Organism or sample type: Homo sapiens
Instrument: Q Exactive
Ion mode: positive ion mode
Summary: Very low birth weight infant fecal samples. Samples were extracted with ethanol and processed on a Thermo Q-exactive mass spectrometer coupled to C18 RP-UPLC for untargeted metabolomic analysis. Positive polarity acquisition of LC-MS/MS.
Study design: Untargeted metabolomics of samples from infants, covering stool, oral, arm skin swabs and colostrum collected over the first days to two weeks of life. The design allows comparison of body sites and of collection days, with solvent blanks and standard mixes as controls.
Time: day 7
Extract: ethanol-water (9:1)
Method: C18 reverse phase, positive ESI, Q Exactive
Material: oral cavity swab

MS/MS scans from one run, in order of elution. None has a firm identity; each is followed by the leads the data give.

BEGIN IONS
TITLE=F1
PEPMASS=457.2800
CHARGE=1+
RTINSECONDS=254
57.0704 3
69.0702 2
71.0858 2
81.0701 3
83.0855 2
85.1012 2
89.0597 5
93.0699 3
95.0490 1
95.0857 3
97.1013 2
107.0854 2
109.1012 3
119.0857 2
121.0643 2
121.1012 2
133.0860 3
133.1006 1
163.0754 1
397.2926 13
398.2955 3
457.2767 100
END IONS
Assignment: Tentative formulas, best first: C24H41O8+ (score 0.43, explains 95%). Fragments with one fitting formula: 133.1006 C10H13+, 121.1012 C9H13+, 119.0857 C9H11+, 109.1012 C8H13+, 107.0854 C8H11+, 97.1013 C7H13+, 95.0857 C7H11+, 93.0699 C7H9+, 89.0597 C4H9O2+, 85.1012 C6H13+, 83.0855 C6H11+, 81.0701 C6H9+, 71.0858 C5H11+, 69.0702 C5H9+, 57.0704 C4H9+. Commonly read as 89.0597 (polyethylene glycol unit), though other structures fit.

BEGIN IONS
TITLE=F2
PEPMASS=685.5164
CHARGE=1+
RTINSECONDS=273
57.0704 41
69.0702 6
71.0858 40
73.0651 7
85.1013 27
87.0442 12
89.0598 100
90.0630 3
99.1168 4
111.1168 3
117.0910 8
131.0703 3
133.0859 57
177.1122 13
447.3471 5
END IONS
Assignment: Fragments with one fitting formula: 89.0598 C4H9O2+, 87.0442 C4H7O2+, 85.1013 C6H13+, 71.0858 C5H11+, 69.0702 C5H9+, 57.0704 C4H9+. Commonly read as 89.0598 (polyethylene glycol unit), though other structures fit.

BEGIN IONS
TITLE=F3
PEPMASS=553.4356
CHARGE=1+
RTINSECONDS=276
57.0704 43 C4H9+
69.0702 5 C5H9+
71.0858 42 C5H11+
73.0651 5 C4H9O+
85.1013 30 C6H13+
87.0441 6 C4H7O2+
89.0598 100 C4H9O2+
90.0631 3
99.1168 4
111.1169 4 C8H15+
117.0910 5 C6H13O2+
133.0859 53 C6H13O3+
177.1122 13 C8H17O4+
447.3469 4
END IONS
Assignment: Best ion formula, uncertain: C29H61O9+.
Structure candidates for C29H60O9 [M+H]+, most likely first: CCCCCCCCCCCCCOCCOCCOCCOCCOCCOCCOCCOCCO: 0.22; none of these: 0.78

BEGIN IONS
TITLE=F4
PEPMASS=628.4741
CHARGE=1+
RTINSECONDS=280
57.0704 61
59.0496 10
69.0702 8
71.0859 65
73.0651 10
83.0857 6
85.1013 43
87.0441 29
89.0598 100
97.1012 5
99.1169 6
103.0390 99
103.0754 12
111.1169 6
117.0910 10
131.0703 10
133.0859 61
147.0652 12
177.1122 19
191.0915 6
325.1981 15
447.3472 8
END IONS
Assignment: Tentative formulas, best first: C35H66NO8+ (score 0.11, explains 93%). Fragments with one fitting formula: 111.1169 C8H15+, 103.0390 C4H7O3+, 99.1169 C7H15+, 89.0598 C4H9O2+, 87.0441 C4H7O2+, 85.1013 C6H13+, 83.0857 C6H11+, 71.0859 C5H11+, 69.0702 C5H9+, 59.0496 C3H7O+, 57.0704 C4H9+. Commonly read as 89.0598 (polyethylene glycol unit), though other structures fit.

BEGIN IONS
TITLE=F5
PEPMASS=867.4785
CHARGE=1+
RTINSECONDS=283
179.0679 8 C8H12NaO3+
259.0340 9 C8H13NaO6P+
315.0961 10 C12H21NaO6P+
343.1649 4
389.1702 10
445.2328 100
446.2361 18
END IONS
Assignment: Best ion formula, uncertain: C40H78NaO14P2+.

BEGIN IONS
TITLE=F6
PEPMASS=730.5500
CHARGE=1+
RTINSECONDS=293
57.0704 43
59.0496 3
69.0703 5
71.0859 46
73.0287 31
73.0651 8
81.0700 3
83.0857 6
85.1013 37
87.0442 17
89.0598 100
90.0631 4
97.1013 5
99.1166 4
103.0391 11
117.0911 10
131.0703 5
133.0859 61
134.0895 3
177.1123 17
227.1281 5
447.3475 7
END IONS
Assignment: Tentative formulas, best first: C40H76NO10+ (score 0.08, explains 94%). Fragments with one fitting formula: 103.0391 C4H7O3+, 89.0598 C4H9O2+, 87.0442 C4H7O2+, 85.1013 C6H13+, 83.0857 C6H11+, 73.0651 C4H9O+, 73.0287 C3H5O2+, 71.0859 C5H11+, 69.0703 C5H9+, 57.0704 C4H9+. Commonly read as 89.0598 (polyethylene glycol unit), though other structures fit.

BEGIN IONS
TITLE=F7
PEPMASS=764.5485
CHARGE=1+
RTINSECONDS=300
57.0704 32 C4H9+
69.0702 5 C5H9+
71.0859 25 C5H11+
81.0701 4
85.1014 18 C6H13+
87.0441 21 C4H7O2+
89.0598 100 C4H9O2+
93.0701 4
95.0854 4 C7H11+
119.0854 4
121.0647 8 C8H9O+
131.0704 8 C6H11O3+
133.0859 64 C6H13O3+
134.0887 3
147.0805 4 C10H11O+
149.0968 5 C10H13O+
163.1118 4 C11H15O+
165.0906 5 C10H13O2+
177.1125 14 C8H17O4+
289.2513 5 C20H33O+
333.2774 10 C22H37O2+
447.3467 5
END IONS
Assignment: Likely formula C40H74O12 ([M+NH4]+, ion C40H78NO12+).
Structure candidates for C40H74O12 [M+NH4]+, most likely first: CCCCCCCCCCCCc1ccc(OCCOCCOCCOCCOCCOCCOCCOCCOCCOCCOCCO)cc1 (in silico): 0.15; none of these: 0.85

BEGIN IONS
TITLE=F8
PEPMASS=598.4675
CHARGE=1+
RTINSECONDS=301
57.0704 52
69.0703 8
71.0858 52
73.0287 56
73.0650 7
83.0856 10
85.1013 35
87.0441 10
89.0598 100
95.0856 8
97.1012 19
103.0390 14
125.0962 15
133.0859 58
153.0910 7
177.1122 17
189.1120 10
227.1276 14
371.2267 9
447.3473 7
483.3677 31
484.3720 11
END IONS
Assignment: Tentative formulas, best first: C34H64NO7+ (score 0.63, explains 93%). If C34H64NO7+: fragment formulas: 483.3677 C28H51O6+, 227.1276 C12H19O4+, 189.1120 C9H17O4+, 153.0910 C9H13O2+, 125.0962 C8H13O+, 103.0390 C4H7O3+, 97.1012 C7H13+, 95.0856 C7H11+, 87.0441 C4H7O2+, 85.1013 C6H13+, 83.0856 C6H11+, 73.0650 C4H9O+, 73.0287 C3H5O2+, 71.0858 C5H11+, 69.0703 C5H9+, 57.0704 C4H9+.

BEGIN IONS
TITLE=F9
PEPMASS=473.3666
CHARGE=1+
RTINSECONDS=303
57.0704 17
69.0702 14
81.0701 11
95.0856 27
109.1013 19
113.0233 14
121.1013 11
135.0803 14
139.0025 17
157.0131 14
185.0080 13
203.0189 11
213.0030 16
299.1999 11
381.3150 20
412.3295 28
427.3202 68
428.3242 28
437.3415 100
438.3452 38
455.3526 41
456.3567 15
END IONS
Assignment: Fragments with one fitting formula: 121.1013 C9H13+, 113.0233 C5H5O3+, 109.1013 C8H13+, 95.0856 C7H11+, 81.0701 C6H9+, 69.0702 C5H9+, 57.0704 C4H9+.

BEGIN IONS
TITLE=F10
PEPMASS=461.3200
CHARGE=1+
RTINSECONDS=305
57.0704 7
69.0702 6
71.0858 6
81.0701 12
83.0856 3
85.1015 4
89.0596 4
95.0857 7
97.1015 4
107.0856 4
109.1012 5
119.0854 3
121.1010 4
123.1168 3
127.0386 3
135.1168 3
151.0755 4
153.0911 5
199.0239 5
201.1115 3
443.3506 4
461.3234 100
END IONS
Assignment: Fragments with one fitting formula: 135.1168 C10H15+, 123.1168 C9H15+, 121.1010 C9H13+, 119.0854 C9H11+, 109.1012 C8H13+, 107.0856 C8H11+, 97.1015 C7H13+, 95.0857 C7H11+, 89.0596 C4H9O2+, 85.1015 C6H13+, 83.0856 C6H11+, 81.0701 C6H9+, 71.0858 C5H11+, 69.0702 C5H9+, 57.0704 C4H9+. Commonly read as 89.0596 (polyethylene glycol unit), though other structures fit.

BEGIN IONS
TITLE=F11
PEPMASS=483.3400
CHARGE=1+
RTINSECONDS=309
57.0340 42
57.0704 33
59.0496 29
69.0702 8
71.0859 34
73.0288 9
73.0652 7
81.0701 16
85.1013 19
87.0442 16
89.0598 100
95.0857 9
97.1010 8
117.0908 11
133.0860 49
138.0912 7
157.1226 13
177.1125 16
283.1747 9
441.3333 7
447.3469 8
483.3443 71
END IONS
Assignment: Tentative formulas, best first: C26H47N2O6+ (score 0.09, explains 93%). Fragments with one fitting formula: 157.1226 C9H17O2+, 97.1010 C7H13+, 95.0857 C7H11+, 89.0598 C4H9O2+, 87.0442 C4H7O2+, 85.1013 C6H13+, 81.0701 C6H9+, 73.0652 C4H9O+, 73.0288 C3H5O2+, 71.0859 C5H11+, 69.0702 C5H9+, 59.0496 C3H7O+, 57.0704 C4H9+, 57.0340 C3H5O+. Commonly read as 89.0598 (polyethylene glycol unit), though other structures fit.

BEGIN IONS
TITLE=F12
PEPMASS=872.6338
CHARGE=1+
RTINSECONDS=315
57.0705 13 C4H9+
67.0546 6 C5H7+
69.0704 6 C5H9+
71.0859 15 C5H11+
73.0287 4 C3H5O2+
81.0700 14 C6H9+
83.0856 4 C6H11+
85.1015 5 C6H13+
87.0443 15 C4H7O2+
89.0598 60 C4H9O2+
93.0698 4 C7H9+
95.0856 6 C7H11+
97.1011 5 C7H13+
109.1011 7 C8H13+
117.0908 4
133.0861 35 C6H13O3+
149.1323 5 C11H17+
177.1122 13 C8H17O4+
190.1103 4
309.2784 100 C20H37O2+
310.2816 19
428.4959 4
END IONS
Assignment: Likely formula C44H86O15 ([M+NH4]+, ion C44H90NO15+).
Structure candidates for C44H86O15 [M+NH4]+, most likely first: CCCCCCCCC=CCCCCCCCC(=O)OCCOCCOCCOCCOCCOCCOCCOCCOCCOCCOCCOCCOCCO (in silico): 0.20; none of these: 0.80

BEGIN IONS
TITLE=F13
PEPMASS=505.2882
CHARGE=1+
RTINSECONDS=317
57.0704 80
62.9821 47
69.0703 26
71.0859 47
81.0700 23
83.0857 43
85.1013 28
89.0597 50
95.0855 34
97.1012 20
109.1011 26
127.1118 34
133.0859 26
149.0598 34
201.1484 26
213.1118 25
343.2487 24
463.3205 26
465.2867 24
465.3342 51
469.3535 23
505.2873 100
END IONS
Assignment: Fragments with one fitting formula: 109.1011 C8H13+, 97.1012 C7H13+, 95.0855 C7H11+, 89.0597 C4H9O2+, 85.1013 C6H13+, 83.0857 C6H11+, 81.0700 C6H9+, 71.0859 C5H11+, 69.0703 C5H9+, 57.0704 C4H9+. Commonly read as 89.0597 (polyethylene glycol unit), though other structures fit.

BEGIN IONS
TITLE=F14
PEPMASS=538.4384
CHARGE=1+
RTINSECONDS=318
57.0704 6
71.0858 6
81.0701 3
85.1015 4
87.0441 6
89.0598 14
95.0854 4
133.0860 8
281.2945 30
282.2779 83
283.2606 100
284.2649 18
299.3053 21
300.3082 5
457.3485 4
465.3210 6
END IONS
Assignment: Fragments with one fitting formula: 89.0598 C4H9O2+, 87.0441 C4H7O2+, 71.0858 C5H11+, 57.0704 C4H9+.

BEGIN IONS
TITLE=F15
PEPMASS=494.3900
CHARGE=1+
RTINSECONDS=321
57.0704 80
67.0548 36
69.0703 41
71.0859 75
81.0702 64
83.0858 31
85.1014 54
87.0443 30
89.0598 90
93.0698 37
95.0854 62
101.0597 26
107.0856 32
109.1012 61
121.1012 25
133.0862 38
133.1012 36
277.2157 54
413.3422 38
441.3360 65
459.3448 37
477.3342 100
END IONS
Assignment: Fragments with one fitting formula: 133.1012 C10H13+, 121.1012 C9H13+, 109.1012 C8H13+, 107.0856 C8H11+, 95.0854 C7H11+, 93.0698 C7H9+, 89.0598 C4H9O2+, 87.0443 C4H7O2+, 85.1014 C6H13+, 83.0858 C6H11+, 81.0702 C6H9+, 71.0859 C5H11+, 69.0703 C5H9+, 67.0548 C5H7+, 57.0704 C4H9+. Commonly read as 89.0598 (polyethylene glycol unit), though other structures fit.

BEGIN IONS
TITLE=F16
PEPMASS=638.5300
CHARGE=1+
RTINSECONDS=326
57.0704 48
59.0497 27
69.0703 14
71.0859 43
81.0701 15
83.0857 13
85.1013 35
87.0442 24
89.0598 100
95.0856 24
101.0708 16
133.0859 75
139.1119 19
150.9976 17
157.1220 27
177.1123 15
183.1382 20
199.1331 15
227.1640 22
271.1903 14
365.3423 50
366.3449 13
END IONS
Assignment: Fragments with one fitting formula: 101.0708 C4H9N2O+, 95.0856 C7H11+, 89.0598 C4H9O2+, 87.0442 C4H7O2+, 85.1013 C6H13+, 83.0857 C6H11+, 81.0701 C6H9+, 71.0859 C5H11+, 69.0703 C5H9+, 59.0497 C3H7O+, 57.0704 C4H9+. Commonly read as 89.0598 (polyethylene glycol unit), though other structures fit.

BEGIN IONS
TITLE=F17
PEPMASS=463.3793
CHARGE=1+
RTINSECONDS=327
57.0704 63 C4H9+
69.0702 52 C5H9+
71.0859 62 C5H11+
81.0701 60 C6H9+
83.0858 42 C6H11+
85.1014 47 C6H13+
95.0856 100 C7H11+
97.1012 42 C7H13+
107.0855 40 C8H11+
109.1012 65 C8H13+
121.1011 53 C9H13+
123.1168 39 C9H15+
133.1011 37 C10H13+
147.1172 39 C11H15+
149.1324 40 C11H17+
157.1224 49 C9H17O2+
159.1170 37 C12H15+
191.1067 36 C12H15O2+
297.2789 52 C19H37O2+
343.3369 41 C25H43+
427.3563 59 C29H47O2+ (2 H2O lost)
445.3692 65 C29H49O3+ (H2O lost)
END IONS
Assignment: Ion formula C29H51O4+; adduct and structure open. This scan alone may not settle the call.

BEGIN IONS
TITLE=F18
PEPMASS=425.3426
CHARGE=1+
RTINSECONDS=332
57.0705 18 C4H9+
69.0703 10 C5H9+
71.0858 9 C5H11+
81.0700 18 C6H9+
83.0855 7 C6H11+
85.1011 7 C6H13+
95.0856 15 C7H11+
97.1010 7 C7H13+
107.0855 8 C8H11+
109.1012 11 C8H13+
111.1167 3 C8H15+
119.0859 3 C9H11+
121.1010 8 C9H13+
123.1166 7 C9H15+
133.1014 7 C10H13+
135.1168 9 C10H15+
137.1324 6 C10H17+
173.0960 15 C12H13O+
267.1741 6 C19H23O+
407.3297 13 C29H43O+ (H2O lost)
408.3357 7
425.3415 100 C29H45O2+ (precursor)
END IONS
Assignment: Best ion formula, uncertain: C29H45O2+.

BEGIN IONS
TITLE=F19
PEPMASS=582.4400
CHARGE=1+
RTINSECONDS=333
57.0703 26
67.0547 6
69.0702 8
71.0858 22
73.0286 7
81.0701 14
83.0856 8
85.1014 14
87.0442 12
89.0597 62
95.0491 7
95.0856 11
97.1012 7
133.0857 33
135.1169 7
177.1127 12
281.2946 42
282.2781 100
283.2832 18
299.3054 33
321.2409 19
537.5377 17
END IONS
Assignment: Fragments with one fitting formula: 135.1169 C10H15+, 97.1012 C7H13+, 95.0856 C7H11+, 89.0597 C4H9O2+, 87.0442 C4H7O2+, 85.1014 C6H13+, 83.0856 C6H11+, 81.0701 C6H9+, 73.0286 C3H5O2+, 71.0858 C5H11+, 69.0702 C5H9+, 67.0547 C5H7+, 57.0703 C4H9+. Commonly read as 89.0597 (polyethylene glycol unit), though other structures fit.

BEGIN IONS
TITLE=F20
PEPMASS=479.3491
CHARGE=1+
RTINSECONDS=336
57.0704 13 C4H9+
67.0544 4 C5H7+
69.0702 10 C5H9+
71.0857 12 C5H11+
73.0286 4 C3H5O2+
81.0700 14 C6H9+
83.0855 4 C6H11+
85.1011 7 C6H13+
89.0596 12
95.0852 10 C7H11+
97.1008 4 C7H13+
109.1010 4 C8H13+
115.0752 4 C6H11O2+
129.0908 14 C7H13O2+
133.0857 4
311.2937 55 C20H39O2+
312.2960 19
415.3557 9
427.3586 3 C29H47O2+ (CHNaO lost)
439.3190 8
445.3652 3
479.3481 100 C30H48NaO3+ (precursor)
END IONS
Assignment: Likely formula C30H48O3 ([M+Na]+, ion C30H48NaO3+). This scan alone may not settle the call.
Structure candidates for C30H48O3 [M+Na]+, most likely first: Testosterone undecanoate, CCCCCCCCCCC(=O)OC1CCC2C3CCC4=CC(=O)CCC4(C)C3CCC12C: 0.34; Nandrolone laurate, CCCCCCCCCCCC(=O)OC1CCC2C3CCC4=CC(=O)CCC4C3CCC12C: 0.18; CC(=CCC(=O)C1=C(C)C(=O)C(C)=C(C)C1=O)CCCC(C)CCCC(C)CCCC(C)C: 0.06; CC(C)CCCC(C)C1CCC2C3CCC4CC5(CCC4(C)C3CCC12C)CC(=O)OC5=O: 0.03; none of these: 0.39

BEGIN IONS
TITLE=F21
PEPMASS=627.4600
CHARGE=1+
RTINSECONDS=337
57.0704 57 C4H9+
59.0497 31 C3H7O+
69.0702 24 C5H9+
71.0859 42 C5H11+
81.0700 43 C6H9+
83.0856 40 C6H11+
87.0441 36 C4H7O2+
89.0598 100
93.0697 23 C7H9+
95.0492 29 C6H7O+
95.0857 52 C7H11+
107.0855 27 C8H11+
109.1014 34 C8H13+
121.1010 24 C9H13+
125.0597 29 C7H9O2+
133.0859 52
133.1012 23 C10H13+
135.1163 23 C10H15+
175.1483 42 C13H19+
291.1578 24 C17H23O4+
421.3459 84
422.3500 27
END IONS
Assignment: Best ion formula, uncertain: C34H63N2O8+. This spectrum alone may not be enough to confirm it.

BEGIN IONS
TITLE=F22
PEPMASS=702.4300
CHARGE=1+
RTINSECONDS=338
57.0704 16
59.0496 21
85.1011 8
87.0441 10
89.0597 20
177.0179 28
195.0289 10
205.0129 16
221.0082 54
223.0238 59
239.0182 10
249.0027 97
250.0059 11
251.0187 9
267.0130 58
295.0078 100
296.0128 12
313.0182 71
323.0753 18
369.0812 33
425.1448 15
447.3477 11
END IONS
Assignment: Fragments with one fitting formula: 89.0597 C4H9O2+, 87.0441 C4H7O2+, 85.1011 C6H13+, 59.0496 C3H7O+, 57.0704 C4H9+. Commonly read as 89.0597 (polyethylene glycol unit), though other structures fit.
